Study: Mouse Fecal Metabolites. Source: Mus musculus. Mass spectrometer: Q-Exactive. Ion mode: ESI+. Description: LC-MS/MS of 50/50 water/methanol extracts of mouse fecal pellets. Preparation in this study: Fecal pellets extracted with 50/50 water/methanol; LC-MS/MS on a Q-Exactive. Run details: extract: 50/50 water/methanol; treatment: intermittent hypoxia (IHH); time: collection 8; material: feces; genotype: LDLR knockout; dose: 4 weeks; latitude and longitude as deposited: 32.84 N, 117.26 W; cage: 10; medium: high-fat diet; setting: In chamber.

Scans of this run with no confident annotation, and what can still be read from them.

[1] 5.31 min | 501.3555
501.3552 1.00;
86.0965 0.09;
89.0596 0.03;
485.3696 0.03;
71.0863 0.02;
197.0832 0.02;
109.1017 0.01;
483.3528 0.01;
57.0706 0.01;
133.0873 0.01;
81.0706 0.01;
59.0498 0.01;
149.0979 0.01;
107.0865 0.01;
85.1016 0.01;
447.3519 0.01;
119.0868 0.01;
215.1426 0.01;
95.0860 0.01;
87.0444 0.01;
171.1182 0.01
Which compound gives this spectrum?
Low-mass fragments fit 109.1017 C8H13+, 89.0596 C4H9O2+, 86.0965 C5H12N+, 71.0863 C5H11+, 57.0706 C4H9+. Commonly read as 89.0596 (polyethylene glycol unit), 86.0965 (leucine or isoleucine immonium), though other structures fit.

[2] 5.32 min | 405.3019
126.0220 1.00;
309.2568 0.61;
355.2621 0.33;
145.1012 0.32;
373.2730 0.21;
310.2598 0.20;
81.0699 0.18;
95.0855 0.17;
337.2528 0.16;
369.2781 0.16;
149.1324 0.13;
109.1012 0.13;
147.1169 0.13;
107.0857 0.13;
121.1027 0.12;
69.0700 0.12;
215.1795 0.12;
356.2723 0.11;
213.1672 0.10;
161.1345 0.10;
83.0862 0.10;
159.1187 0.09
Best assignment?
Ion formula C25H41O4+; adduct and structure open. Class: Steroids and steroid derivatives.

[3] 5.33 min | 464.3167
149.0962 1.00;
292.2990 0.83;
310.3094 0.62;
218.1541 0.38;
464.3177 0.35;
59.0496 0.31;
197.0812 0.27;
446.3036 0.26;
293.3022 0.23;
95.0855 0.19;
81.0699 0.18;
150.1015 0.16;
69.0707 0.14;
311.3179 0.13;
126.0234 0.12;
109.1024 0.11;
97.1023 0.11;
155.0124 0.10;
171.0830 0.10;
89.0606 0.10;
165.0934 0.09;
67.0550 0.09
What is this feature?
Likely the lipid LPE O-18:2 (C23H46NO6P, [M+H]+).

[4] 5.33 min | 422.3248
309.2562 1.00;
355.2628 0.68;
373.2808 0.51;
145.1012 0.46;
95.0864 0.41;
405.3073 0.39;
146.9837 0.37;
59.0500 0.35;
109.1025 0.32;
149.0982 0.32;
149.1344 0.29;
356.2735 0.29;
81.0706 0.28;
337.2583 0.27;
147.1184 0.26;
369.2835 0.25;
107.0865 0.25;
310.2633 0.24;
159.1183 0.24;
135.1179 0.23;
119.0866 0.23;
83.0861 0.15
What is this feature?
[M+NH4]+ of C25H40O4; probably methyl (3alpha)-3-hydroxy-12-oxocholan-24-oate, COC(=O)CCC(C)C1CCC2C3CCC4CC(O)CCC4(C)C3CC(=O)C12C or a near isomer. Class: Steroids and steroid derivatives.
Ranked candidates for C25H40O4 [M+NH4]+: 0.34 methyl (3alpha)-3-hydroxy-12-oxocholan-24-oate, COC(=O)CCC(C)C1CCC2C3CCC4CC(O)CCC4(C)C3CC(=O)C12C; 0.09 COC1CCC2(C)C(CCC3C2CC(=O)C2(C)C(C(C)CCC(=O)O)CCC32)C1; 0.03 COC(=O)CCC(C)C1CCC2C3CCC4CCCCC4(C)C3C(O)C(=O)C12C; 0.54 none of these

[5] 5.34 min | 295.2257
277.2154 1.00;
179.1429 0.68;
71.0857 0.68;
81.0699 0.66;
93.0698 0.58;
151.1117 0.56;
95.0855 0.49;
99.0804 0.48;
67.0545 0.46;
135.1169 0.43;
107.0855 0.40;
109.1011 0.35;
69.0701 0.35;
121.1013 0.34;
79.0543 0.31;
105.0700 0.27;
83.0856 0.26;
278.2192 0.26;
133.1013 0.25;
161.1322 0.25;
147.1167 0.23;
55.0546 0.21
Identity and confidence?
Losses from the precursor: H2O to 277.2154. Ion C18H31O3+, likely [M+H]+ of C18H30O3; structure open. Class: Fatty Acyls.

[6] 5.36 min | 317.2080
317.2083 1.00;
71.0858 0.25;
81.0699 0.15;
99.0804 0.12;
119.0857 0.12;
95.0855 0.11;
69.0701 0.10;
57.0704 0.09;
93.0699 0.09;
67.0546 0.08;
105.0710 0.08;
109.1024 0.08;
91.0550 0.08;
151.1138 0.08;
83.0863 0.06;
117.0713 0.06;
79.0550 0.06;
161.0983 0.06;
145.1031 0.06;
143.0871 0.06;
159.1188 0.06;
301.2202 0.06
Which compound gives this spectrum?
Ion C18H30NaO3+, likely [M+Na]+ of C18H30O3; structure open.

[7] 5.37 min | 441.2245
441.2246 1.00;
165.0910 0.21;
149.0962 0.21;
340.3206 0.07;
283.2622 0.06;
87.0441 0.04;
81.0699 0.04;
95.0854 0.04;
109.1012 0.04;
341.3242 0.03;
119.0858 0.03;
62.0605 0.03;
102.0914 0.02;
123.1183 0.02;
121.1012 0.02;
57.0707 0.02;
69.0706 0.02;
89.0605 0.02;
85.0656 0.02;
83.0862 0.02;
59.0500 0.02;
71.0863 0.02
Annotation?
Ion C24H34NaO6+, likely [M+Na]+ of C24H34O6; structure open. Another ion of the same compound would help confirm this.

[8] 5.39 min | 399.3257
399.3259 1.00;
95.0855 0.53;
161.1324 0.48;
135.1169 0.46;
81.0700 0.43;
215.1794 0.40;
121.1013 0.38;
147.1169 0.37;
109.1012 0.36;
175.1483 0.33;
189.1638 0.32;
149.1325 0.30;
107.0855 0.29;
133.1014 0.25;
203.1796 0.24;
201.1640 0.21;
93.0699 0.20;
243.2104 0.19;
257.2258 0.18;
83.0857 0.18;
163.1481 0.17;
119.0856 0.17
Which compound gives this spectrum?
Ion C27H43O2+, likely [M+H-2H2O]+ of C27H46O4; structure open. Class: Steroids and steroid derivatives.
Ranked candidates: 0.21 3beta,7beta-Dihydroxy-5beta-cholestan-26-oic acid, CC(CCCC(C)C1CCC2C3C(O)CC4CC(O)CCC4(C)C3CCC12C)C(=O)O as [M+H-2H2O]+; 0.20 3-hydroxy-5-cholestenoic acid, CC(CCCC(C)C1CCC2C3CC=C4CC(O)CCC4(C)C3CCC12C)C(=O)O as [M+H-H2O]+; 0.59 none of these

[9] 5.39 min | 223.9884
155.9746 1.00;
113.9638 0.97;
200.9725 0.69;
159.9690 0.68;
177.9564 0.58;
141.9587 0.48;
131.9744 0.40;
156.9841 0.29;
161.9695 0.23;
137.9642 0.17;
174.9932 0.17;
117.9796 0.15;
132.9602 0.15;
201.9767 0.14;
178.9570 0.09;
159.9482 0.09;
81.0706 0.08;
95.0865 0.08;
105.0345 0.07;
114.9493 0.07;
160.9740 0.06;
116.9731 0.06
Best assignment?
Likely inorganic or metal-containing ion.

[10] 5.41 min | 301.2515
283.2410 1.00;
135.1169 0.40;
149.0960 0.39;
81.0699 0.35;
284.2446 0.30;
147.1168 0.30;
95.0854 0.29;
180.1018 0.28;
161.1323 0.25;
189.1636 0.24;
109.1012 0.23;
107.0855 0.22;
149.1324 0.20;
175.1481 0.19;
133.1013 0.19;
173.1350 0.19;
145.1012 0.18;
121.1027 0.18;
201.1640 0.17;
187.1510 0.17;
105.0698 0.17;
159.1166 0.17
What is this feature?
Losses from the precursor: H2O to 283.2410. Low-mass fragments fit 161.1323 C12H17+, 147.1168 C11H15+, 135.1169 C10H15+, 95.0854 C7H11+, 81.0699 C6H9+. Tentative formulas, best first: C21H33O+, score 0.91.

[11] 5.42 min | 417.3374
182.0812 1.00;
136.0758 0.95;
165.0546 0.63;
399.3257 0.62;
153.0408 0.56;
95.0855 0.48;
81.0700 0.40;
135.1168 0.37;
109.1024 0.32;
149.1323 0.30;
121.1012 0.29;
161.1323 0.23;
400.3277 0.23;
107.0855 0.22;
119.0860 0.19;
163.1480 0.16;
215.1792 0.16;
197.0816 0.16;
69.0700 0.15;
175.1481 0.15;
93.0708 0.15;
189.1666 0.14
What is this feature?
Losses from the precursor: H2O to 399.3257. Ion formula C27H45O3+; adduct and structure open. Class: Steroids and steroid derivatives.
Ranked candidates: 0.07 Calcitriol, C=C1C(=CC=C2CCCC3(C)C2CCC3C(C)CCCC(C)(C)O)CC(O)CC1O as [M+H]+; 0.06 3-hydroxy-5-cholestenoic acid, CC(CCCC(C)C1CCC2C3CC=C4CC(O)CCC4(C)C3CCC12C)C(=O)O as [M+H]+; 0.03 CC(CCC(O)C(C)C(=O)O)C1CCC2C3CCC4CC(O)CCC4(C)C3CCC12C as [M+H-H2O]+; 0.84 none of these

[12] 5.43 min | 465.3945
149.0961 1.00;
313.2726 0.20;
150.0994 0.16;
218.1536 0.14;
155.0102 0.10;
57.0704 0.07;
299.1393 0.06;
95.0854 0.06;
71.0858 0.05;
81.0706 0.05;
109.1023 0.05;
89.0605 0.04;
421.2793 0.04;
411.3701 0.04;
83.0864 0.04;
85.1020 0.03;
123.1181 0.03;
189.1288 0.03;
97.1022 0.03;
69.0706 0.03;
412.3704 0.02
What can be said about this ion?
Low-mass fragments fit 95.0854 C7H11+, 71.0858 C5H11+, 57.0704 C4H9+. Tentative formulas, best first: C29H53O4+, score 0.69. Top candidate: [M+H]+ of C29H52O4.

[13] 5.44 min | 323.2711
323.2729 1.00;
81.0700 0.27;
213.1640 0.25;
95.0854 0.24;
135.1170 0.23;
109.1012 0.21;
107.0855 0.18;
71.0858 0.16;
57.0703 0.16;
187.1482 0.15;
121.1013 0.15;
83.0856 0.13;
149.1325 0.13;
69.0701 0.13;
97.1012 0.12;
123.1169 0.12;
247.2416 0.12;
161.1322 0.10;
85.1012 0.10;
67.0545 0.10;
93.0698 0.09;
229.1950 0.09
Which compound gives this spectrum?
Tentative composition C24H35+. A better scan would help confirm this.

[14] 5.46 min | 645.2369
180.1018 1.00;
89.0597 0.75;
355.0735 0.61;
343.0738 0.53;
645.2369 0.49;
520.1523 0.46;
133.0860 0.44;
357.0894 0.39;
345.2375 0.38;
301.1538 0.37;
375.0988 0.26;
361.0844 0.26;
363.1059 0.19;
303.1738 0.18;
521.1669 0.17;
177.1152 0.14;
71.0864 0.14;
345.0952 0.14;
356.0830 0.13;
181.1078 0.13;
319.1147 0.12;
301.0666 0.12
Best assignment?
Low-mass fragments fit 89.0597 C4H9O2+, 71.0864 C5H11+. Commonly read as 89.0597 (polyethylene glycol unit), though other structures fit.

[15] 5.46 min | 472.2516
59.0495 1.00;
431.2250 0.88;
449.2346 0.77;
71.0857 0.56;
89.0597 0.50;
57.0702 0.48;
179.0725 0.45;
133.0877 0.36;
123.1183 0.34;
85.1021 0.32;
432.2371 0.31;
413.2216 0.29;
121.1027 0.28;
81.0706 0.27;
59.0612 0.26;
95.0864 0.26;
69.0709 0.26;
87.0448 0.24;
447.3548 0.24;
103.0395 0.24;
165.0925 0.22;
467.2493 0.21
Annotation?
Tentative composition C24H34N5O5+. The call may need more than this one scan.

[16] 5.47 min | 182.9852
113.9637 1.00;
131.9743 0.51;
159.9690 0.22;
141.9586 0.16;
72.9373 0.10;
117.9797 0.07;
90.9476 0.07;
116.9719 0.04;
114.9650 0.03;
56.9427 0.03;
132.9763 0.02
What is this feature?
Likely inorganic or metal-containing ion.

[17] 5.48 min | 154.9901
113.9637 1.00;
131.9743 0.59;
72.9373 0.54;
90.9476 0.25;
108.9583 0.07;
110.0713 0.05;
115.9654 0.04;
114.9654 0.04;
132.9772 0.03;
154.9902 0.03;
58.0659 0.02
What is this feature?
Likely inorganic or metal-containing ion.

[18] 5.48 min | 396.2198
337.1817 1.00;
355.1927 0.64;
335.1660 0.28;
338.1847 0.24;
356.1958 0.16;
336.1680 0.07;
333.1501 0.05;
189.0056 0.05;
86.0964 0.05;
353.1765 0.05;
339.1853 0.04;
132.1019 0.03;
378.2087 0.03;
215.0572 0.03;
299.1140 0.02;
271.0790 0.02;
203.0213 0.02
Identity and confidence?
Tentative formulas, best first: C21H34NO4S+, score 0.62. Top candidate: [M+H]+ of C21H33NO4S.

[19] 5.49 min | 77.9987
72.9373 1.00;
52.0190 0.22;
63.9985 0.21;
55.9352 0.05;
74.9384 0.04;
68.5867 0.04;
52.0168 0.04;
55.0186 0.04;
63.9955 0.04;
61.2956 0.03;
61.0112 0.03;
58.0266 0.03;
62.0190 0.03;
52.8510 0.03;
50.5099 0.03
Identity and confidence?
Likely inorganic or metal-containing ion. A better scan would help confirm this.

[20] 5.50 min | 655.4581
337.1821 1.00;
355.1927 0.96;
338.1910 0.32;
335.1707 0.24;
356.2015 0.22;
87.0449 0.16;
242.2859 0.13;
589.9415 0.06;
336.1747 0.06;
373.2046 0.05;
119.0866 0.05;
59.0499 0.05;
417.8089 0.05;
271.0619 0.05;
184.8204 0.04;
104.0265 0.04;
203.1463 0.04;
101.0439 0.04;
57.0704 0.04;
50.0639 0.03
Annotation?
Low-mass fragments fit 119.0866 C9H11+, 87.0449 C4H7O2+, 59.0499 C3H7O+.

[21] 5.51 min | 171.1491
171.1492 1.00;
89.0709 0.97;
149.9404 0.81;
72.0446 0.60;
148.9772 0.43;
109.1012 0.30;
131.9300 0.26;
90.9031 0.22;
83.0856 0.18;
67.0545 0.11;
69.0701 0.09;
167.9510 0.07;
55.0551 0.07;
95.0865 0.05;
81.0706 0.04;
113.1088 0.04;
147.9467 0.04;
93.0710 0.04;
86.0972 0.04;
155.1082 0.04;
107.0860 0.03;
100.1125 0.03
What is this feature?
Ion C9H19N2O+, likely [M+H]+ of C9H18N2O; structure open.
Ranked candidates for C9H18N2O [M+H]+: 0.24 3-Cyclohexyl-1,1-dimethylurea, CN(C)C(=O)NC1CCCCC1; 0.07 2-amino-N-cyclohexylpropanamide, CC(N)C(=O)NC1CCCCC1; 0.69 none of these

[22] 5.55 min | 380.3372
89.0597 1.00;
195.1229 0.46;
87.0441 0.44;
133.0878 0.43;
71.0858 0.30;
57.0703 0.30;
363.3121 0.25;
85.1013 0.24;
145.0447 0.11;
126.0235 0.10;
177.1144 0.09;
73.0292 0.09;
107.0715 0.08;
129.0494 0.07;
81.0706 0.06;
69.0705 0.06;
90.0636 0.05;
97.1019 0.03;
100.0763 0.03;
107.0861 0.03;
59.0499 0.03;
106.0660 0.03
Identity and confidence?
Losses from the precursor: NH3 to 363.3121. [M+NH4]+ of C20H42O5; probably 3,6,9,12-Tetraoxatetracosan-1-ol, CCCCCCCCCCCCOCCOCCOCCOCCO or a near isomer. Class: Organooxygen compounds.
Ranked candidates for C20H42O5 [M+NH4]+: 0.77 3,6,9,12-Tetraoxatetracosan-1-ol, CCCCCCCCCCCCOCCOCCOCCOCCO; 0.05 2-[2-[2-[2-(5-methylundecoxy)ethoxy]ethoxy]ethoxy]ethanol, CCCCCCC(C)CCCCOCCOCCOCCOCCO; 0.18 none of these
